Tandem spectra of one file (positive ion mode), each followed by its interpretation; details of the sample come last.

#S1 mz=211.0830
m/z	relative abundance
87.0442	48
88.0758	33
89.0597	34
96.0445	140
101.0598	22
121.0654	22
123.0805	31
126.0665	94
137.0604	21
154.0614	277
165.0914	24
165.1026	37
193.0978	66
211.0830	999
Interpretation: [M+H]+ of C8H10N4O3; best candidate, uncertain: 1,3,7-trimethyluric acid, Cn1c(=O)c2c(nc(O)n2C)n(C)c1=O. Class: Imidazopyrimidines. Eluted at 92 s.
Annotated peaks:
- 87.0442 C4H7O2+
- 89.0597 C4H9O2+
- 96.0445 C5H6NO+
- 101.0598 C5H9O2+
- 126.0665 C5H8N3O+
- 154.0614 C6H8N3O2+
- 211.0830 precursor
Structure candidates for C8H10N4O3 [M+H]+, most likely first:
- 1,3,7-trimethyluric acid, Cn1c(=O)c2c(nc(O)n2C)n(C)c1=O (58%)
- 1,3,9-trimethyluric acid, Cn1c(=O)c2[nH]c(=O)n(C)c2n(C)c1=O (18%)
- 1,7,9-trimethyl-3H-purine-2,6,8-trione, Cn1c(=O)[nH]c2c(c1=O)n(C)c(=O)n2C (5%)
- not listed (19%)

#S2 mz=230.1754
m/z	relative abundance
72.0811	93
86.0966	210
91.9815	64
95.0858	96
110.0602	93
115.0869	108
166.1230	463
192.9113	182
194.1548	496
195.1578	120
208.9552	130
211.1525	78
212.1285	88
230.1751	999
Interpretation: Likely formula C12H23NO3 ([M+H]+, ion C12H24NO3+). Eluted at 103 s.
Annotated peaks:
- 72.0811 C4H10N+
- 86.0966 C5H12N+
- 95.0858 C7H11+
- 110.0602 C6H8NO+
- 166.1230 C10H16NO+
- 194.1548 C12H20NO+
- 230.1751 precursor
Structure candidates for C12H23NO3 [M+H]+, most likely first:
- O=C(O)CC1(CNCCCO)CCCCC1 (in silico) (11%)
- not listed (89%)

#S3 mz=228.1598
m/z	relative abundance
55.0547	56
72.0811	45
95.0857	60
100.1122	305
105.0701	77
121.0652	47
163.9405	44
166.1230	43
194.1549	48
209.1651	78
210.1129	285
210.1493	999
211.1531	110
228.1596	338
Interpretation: Ion formula probably C12H22NO3+. The call may need more than this one scan. Eluted at 105 s.
Annotated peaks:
- 55.0547 C4H7+
- 72.0811 C4H10N+
- 95.0857 C7H11+
- 100.1122 C6H14N+
- 105.0701 C8H9+
- 121.0652 C8H9O+
- 166.1230 C10H16NO+
- 210.1493 C12H20NO2+
- 228.1596 precursor

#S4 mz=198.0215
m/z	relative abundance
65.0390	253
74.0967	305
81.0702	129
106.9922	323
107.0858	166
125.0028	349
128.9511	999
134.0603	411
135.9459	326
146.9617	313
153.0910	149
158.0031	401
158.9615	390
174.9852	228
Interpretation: Small ions: 65.0390 C5H5+. Eluted at 110 s.

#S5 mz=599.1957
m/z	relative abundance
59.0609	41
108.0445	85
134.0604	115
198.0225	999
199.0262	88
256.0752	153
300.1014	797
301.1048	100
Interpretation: Ion formula probably C24H35N6O8S2+. Class: Lactams. Eluted at 110 s.
Annotated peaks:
- 59.0609 C2H7N2+
- 108.0445 C6H6NO+
- 134.0604 C8H8NO+
- 198.0225 C8H8NO3S+
- 256.0752 C10H14N3O3S+
- 300.1014 C12H18N3O4S+

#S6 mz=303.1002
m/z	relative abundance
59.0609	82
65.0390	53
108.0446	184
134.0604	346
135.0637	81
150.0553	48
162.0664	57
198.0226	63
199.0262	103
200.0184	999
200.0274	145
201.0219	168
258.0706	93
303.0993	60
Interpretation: Small ions: 108.0446 C6H6NO+, 65.0390 C5H5+, 59.0609 C2H7N2+. Eluted at 111 s.

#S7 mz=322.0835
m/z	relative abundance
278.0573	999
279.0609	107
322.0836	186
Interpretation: Ion formula probably C12H17N3NaO4S+. Eluted at 118 s.
Annotated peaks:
- 278.0573 C10H13N3NaO3S+
- 322.0836 precursor
Structure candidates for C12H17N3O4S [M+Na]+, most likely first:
- Imipenem, CC(O)C1C(=O)N2C(C(=O)O)=C(SCCNC=N)CC12 (11%)
- not listed (89%)

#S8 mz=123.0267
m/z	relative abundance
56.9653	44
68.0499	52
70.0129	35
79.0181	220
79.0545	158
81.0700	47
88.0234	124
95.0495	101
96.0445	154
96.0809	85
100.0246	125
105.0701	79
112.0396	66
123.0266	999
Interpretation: No annotation. Eluted at 121 s.

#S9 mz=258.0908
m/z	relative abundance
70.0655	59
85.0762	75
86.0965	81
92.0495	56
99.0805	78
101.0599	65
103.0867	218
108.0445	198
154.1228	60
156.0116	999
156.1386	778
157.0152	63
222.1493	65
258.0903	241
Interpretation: Likely formula C10H15N3O3S ([M+H]+, ion C10H16N3O3S+). Class: Benzene and substituted derivatives. A better scan would help confirm this. Eluted at 127 s.
Annotated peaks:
- 70.0655 C4H8N+
- 85.0762 C4H9N2+
- 86.0965 C5H12N+
- 92.0495 C6H6N+
- 99.0805 C6H11O+
- 101.0599 C5H9O2+
- 103.0867 C4H11N2O+
- 108.0445 C6H6NO+
- 154.1228 C9H16NO+
- 156.0116 C6H6NO2S+
- 258.0903 precursor

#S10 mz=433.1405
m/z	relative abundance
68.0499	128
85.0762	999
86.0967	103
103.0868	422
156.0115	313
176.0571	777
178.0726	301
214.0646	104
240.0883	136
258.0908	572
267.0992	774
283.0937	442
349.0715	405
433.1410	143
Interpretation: Small ions: 103.0868 C4H11N2O+, 86.0967 C5H12N+, 85.0762 C4H9N2+, 68.0499 C4H6N+. Eluted at 128 s.

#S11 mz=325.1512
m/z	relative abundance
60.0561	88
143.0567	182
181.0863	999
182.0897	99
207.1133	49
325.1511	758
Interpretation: Likely formula C14H20N4O5 ([M+H]+, ion C14H21N4O5+). Eluted at 129 s.
Annotated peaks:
- 143.0567 C4H7N4O2+
- 181.0863 C10H13O3+
- 207.1133 C11H15N2O2+
- 325.1511 precursor

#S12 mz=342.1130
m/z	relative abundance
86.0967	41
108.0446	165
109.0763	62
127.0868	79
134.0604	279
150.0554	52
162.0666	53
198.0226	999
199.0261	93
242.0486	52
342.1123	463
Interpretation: Likely formula C14H19N3O5S ([M+H]+, ion C14H20N3O5S+). Eluted at 131 s.
Annotated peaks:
- 86.0967 C5H12N+
- 108.0446 C6H6NO+
- 109.0763 C6H9N2+
- 127.0868 C6H11N2O+
- 134.0604 C8H8NO+
- 150.0554 C8H8NO2+
- 162.0666 C8H8N3O+
- 198.0226 C8H8NO3S+
- 242.0486 C10H12NO4S+
- 342.1123 precursor

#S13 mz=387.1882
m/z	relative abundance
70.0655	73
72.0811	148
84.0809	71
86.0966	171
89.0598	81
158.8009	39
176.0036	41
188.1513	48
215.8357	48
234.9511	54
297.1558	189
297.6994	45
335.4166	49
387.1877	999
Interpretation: Ion formula probably C16H27N4O7+. A better scan would help confirm this. Eluted at 135 s.
Annotated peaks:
- 70.0655 C4H8N+
- 72.0811 C4H10N+
- 84.0809 C5H10N+
- 86.0966 C5H12N+
- 89.0598 C4H9O2+
- 297.1558 C13H21N4O4+
- 387.1877 precursor

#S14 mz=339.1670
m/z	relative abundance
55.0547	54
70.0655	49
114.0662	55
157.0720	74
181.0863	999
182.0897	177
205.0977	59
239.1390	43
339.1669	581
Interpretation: Ion formula probably C15H23N4O5+. Eluted at 136 s.
Annotated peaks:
- 55.0547 C4H7+
- 70.0655 C4H8N+
- 114.0662 C4H8N3O+
- 157.0720 C5H9N4O2+
- 181.0863 C10H13O3+
- 205.0977 C11H13N2O2+
- 239.1390 C12H19N2O3+
- 339.1669 precursor

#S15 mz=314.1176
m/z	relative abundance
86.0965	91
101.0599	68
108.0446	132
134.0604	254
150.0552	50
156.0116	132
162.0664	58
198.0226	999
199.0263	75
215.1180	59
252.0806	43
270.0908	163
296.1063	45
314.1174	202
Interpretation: Ranked ion formulas (unconfirmed): C13H20N3O4S+ 0.56. Top candidate: [M+H]+ of C13H19N3O4S. If C13H20N3O4S+: fragments: 296.1063 C13H18N3O3S+, 270.0908 C11H16N3O3S+, 252.0806 C11H14N3O2S+, 215.1180 C13H15N2O+, 198.0226 C8H8NO3S+, 162.0664 C8H8N3O+, 156.0116 C6H6NO2S+, 150.0552 C8H8NO2+, 134.0604 C8H8NO+, 108.0446 C6H6NO+, 101.0599 C5H9O2+, 86.0965 C5H12N+. Eluted at 136 s.

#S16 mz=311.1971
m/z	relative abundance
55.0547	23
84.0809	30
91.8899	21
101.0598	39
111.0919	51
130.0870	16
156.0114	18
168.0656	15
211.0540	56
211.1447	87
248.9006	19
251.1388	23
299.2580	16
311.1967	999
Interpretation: Ion formula probably C16H27N2O4+. Eluted at 138 s.
Annotated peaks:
- 55.0547 C4H7+
- 84.0809 C5H10N+
- 101.0598 C5H9O2+
- 111.0919 C6H11N2+
- 130.0870 C6H12NO2+
- 168.0656 C8H10NO3+
- 211.1447 C11H19N2O2+
- 251.1388 C13H19N2O3+
- 311.1967 precursor

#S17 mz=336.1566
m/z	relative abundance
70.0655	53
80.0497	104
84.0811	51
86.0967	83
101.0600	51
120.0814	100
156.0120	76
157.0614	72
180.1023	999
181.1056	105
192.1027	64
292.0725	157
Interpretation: Small ions: 157.0614 C6H9N2O3+, 120.0814 C8H10N+, 101.0600 C5H9O2+, 86.0967 C5H12N+, 84.0811 C5H10N+, 80.0497 C5H6N+, 70.0655 C4H8N+. Eluted at 138 s.

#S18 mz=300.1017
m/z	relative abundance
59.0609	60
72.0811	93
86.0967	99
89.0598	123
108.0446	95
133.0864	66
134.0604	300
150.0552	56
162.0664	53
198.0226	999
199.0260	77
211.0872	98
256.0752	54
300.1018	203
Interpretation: Likely formula C12H17N3O4S ([M+H]+, ion C12H18N3O4S+). Class: Benzene and substituted derivatives. Eluted at 138 s.
Annotated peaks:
- 59.0609 C2H7N2+
- 72.0811 C4H10N+
- 86.0967 C5H12N+
- 89.0598 C4H9O2+
- 108.0446 C6H6NO+
- 133.0864 C6H13O3+
- 134.0604 C8H8NO+
- 150.0552 C8H8NO2+
- 162.0664 C8H8N3O+
- 198.0226 C8H8NO3S+
- 256.0752 C10H14N3O3S+
- 300.1018 precursor

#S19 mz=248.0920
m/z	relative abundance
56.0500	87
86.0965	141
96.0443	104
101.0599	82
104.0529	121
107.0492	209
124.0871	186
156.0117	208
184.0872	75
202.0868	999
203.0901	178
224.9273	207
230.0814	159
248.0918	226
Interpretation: Ion formula probably C13H14NO4+. Eluted at 139 s.
Annotated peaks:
- 56.0500 C3H6N+
- 96.0443 C5H6NO+
- 101.0599 C5H9O2+
- 107.0492 C7H7O+
- 202.0868 C12H12NO2+
- 230.0814 C13H12NO3+
- 248.0918 precursor

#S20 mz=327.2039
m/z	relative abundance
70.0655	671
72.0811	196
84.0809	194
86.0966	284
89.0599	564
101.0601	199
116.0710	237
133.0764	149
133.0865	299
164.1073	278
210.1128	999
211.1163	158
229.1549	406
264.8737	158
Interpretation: Small ions: 164.1073 C10H14NO+, 133.0865 C6H13O3+, 133.0764 C8H9N2+, 116.0710 C5H10NO2+, 101.0601 C5H9O2+, 89.0599 C4H9O2+, 86.0966 C5H12N+, 84.0809 C5H10N+, 72.0811 C4H10N+, 70.0655 C4H8N+. Commonly read as 133.0865 (polyethylene glycol unit), 89.0599 (polyethylene glycol unit), 86.0966 (leucine or isoleucine immonium), though other structures fit. Eluted at 139 s.

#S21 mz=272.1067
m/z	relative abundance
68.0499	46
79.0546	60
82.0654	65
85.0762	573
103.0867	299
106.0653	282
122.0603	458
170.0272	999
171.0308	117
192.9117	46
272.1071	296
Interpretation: Likely formula C11H17N3O3S ([M+H]+, ion C11H18N3O3S+). Eluted at 141 s.
Annotated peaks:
- 68.0499 C4H6N+
- 79.0546 C6H7+
- 82.0654 C5H8N+
- 85.0762 C4H9N2+
- 103.0867 C4H11N2O+
- 106.0653 C7H8N+
- 122.0603 C7H8NO+
- 170.0272 C7H8NO2S+
- 272.1071 precursor

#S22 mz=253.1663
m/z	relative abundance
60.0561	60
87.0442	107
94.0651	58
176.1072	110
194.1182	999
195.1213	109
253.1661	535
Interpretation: Ion formula probably C12H21N4O2+. Eluted at 148 s.
Annotated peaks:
- 87.0442 C4H7O2+
- 94.0651 C6H8N+
- 176.1072 C11H14NO+
- 194.1182 C11H16NO2+
- 253.1661 precursor

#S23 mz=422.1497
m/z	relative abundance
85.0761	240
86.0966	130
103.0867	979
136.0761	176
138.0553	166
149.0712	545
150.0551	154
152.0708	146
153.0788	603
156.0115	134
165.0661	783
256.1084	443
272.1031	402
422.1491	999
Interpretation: Ranked ion formulas (unconfirmed): C18H24N5O5S+ 0.50. Top candidate: [M+H]+ of C18H23N5O5S. If C18H24N5O5S+: peaks explained: 165.0661 C8H9N2O2+, 156.0115 C6H6NO2S+, 152.0708 C8H10NO2+, 150.0551 C8H8NO2+, 149.0712 C8H9N2O+, 138.0553 C7H8NO2+, 136.0761 C8H10NO+, 103.0867 C4H11N2O+, 86.0966 C5H12N+, 85.0761 C4H9N2+. Eluted at 150 s.

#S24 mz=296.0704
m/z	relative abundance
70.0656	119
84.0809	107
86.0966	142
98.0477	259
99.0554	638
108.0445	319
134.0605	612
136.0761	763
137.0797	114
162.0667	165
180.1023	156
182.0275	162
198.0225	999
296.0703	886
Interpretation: [M+H]+ of C12H13N3O4S; best candidate, uncertain: Acetyl-sulfamethoxazole, CC(=O)Nc1ccc(S(=O)(=O)Nc2cc(C)on2)cc1. Class: Benzene and substituted derivatives. Eluted at 151 s.
Annotated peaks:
- 70.0656 C4H8N+
- 84.0809 C5H10N+
- 99.0554 C4H7N2O+
- 108.0445 C6H6NO+
- 134.0605 C8H8NO+
- 136.0761 C8H10NO+
- 162.0667 C8H8N3O+
- 180.1023 C10H14NO2+
- 182.0275 C8H8NO2S+
- 198.0225 C8H8NO3S+
- 296.0703 precursor
Structure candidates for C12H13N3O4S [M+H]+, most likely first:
- Acetyl-sulfamethoxazole, CC(=O)Nc1ccc(S(=O)(=O)Nc2cc(C)on2)cc1 (62%)
- CC(=O)Nc1ccc(S(=O)(=O)Nc2ncc(C)o2)cc1 (in silico) (3%)
- not listed (35%)

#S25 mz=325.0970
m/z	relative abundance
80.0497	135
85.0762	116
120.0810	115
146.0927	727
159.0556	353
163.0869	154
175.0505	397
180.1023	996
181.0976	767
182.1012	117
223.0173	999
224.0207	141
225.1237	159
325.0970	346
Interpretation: Ion formula probably C13H17N4O4S+. Eluted at 153 s.
Annotated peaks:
- 80.0497 C5H6N+
- 85.0762 C4H9N2+
- 120.0810 C8H10N+
- 146.0927 C5H12N3O2+
- 159.0556 C9H7N2O+
- 163.0869 C9H11N2O+
- 175.0505 C9H7N2O2+
- 180.1023 C10H14NO2+
- 181.0976 C9H13N2O2+
- 223.0173 C9H7N2O3S+
- 225.1237 C11H17N2O3+
- 325.0970 precursor
Structure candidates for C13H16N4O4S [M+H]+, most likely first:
- O=[N+]([O-])c1ccc(C2NS(=O)(=O)N=C3CCCCCN32)cc1 (14%)
- not listed (86%)

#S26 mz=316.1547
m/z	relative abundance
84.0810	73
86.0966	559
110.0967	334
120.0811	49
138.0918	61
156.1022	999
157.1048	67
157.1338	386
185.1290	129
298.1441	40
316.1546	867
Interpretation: Likely formula C18H21NO4 ([M+H]+, ion C18H22NO4+). A better scan would help confirm this. Eluted at 158 s.
Annotated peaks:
- 84.0810 C5H10N+
- 86.0966 C5H12N+
- 110.0967 C7H12N+
- 120.0811 C8H10N+
- 138.0918 C8H12NO+
- 156.1022 C8H14NO2+
- 298.1441 C18H20NO3+
- 316.1546 precursor

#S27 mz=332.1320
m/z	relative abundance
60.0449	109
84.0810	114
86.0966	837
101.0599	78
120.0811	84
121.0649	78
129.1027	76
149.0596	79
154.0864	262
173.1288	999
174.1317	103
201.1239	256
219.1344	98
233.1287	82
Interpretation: Small ions: 173.1288 C8H17N2O2+, 154.0864 C8H12NO2+, 129.1027 C6H13N2O+, 121.0649 C8H9O+, 120.0811 C8H10N+, 101.0599 C5H9O2+, 86.0966 C5H12N+, 84.0810 C5H10N+, 60.0449 C2H6NO+. Commonly read as 86.0966 (leucine or isoleucine immonium), though other structures fit. Eluted at 158 s.

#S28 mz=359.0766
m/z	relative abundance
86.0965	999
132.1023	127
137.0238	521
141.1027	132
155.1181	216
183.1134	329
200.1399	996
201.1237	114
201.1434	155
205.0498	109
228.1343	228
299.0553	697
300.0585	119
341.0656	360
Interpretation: Mass differences fit H2O to 341.0656, C2H4O2 to 299.0553. Small ions: 155.1181 C8H15N2O+, 141.1027 C7H13N2O+, 132.1023 C6H14NO2+, 86.0965 C5H12N+. Commonly read as 86.0965 (leucine or isoleucine immonium), though other structures fit. Eluted at 159 s.

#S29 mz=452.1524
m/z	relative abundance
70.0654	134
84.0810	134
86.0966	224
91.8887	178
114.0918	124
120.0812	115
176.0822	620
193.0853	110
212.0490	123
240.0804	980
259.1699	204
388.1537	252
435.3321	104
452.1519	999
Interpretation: Small ions: 120.0812 C8H10N+, 114.0918 C6H12NO+, 86.0966 C5H12N+, 84.0810 C5H10N+, 70.0654 C4H8N+. Commonly read as 86.0966 (leucine or isoleucine immonium), though other structures fit. Eluted at 166 s.

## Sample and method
Source: Homo sapiens
Instrument: Q Exactive
Preparation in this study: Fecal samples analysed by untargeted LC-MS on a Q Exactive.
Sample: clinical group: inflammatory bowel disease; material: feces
Data set: IBD Stool Samples Metabolomics
